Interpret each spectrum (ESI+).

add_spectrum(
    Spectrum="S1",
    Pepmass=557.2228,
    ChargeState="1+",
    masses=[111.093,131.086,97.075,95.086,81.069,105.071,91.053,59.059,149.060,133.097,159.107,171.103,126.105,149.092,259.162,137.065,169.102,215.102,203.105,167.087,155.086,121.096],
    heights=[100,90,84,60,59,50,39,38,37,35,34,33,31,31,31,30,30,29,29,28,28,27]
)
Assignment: Fragments with one fitting formula: 169.102 C13H13+, 121.096 C4H13N2O2+, 97.075 C5H9N2+, 95.086 C7H11+, 81.069 C6H9+, 59.059 C2H7N2+. tR 1622 s.

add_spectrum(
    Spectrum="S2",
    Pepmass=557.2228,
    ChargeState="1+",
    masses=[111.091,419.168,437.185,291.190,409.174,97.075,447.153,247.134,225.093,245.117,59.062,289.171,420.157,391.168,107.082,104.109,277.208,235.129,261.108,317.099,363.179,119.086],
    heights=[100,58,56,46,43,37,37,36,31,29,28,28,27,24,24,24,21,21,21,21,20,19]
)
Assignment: Fragments with one fitting formula: 119.086 C9H11+, 111.091 C6H11N2+, 97.075 C5H9N2+. tR 1621 s.

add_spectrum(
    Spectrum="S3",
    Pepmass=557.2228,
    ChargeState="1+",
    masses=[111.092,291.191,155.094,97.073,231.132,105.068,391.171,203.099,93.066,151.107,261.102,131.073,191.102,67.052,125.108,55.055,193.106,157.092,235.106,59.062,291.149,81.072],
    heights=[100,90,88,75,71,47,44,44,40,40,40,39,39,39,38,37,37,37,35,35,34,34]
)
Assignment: Fragments with one fitting formula: 125.108 C7H13N2+, 111.092 C6H11N2+, 55.055 C4H7+. tR 1622 s.

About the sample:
Source: Sarcandra hainanensis
MS platform: 6520B Q-TOF LC/MS
Run details: material: plant extract
Dataset: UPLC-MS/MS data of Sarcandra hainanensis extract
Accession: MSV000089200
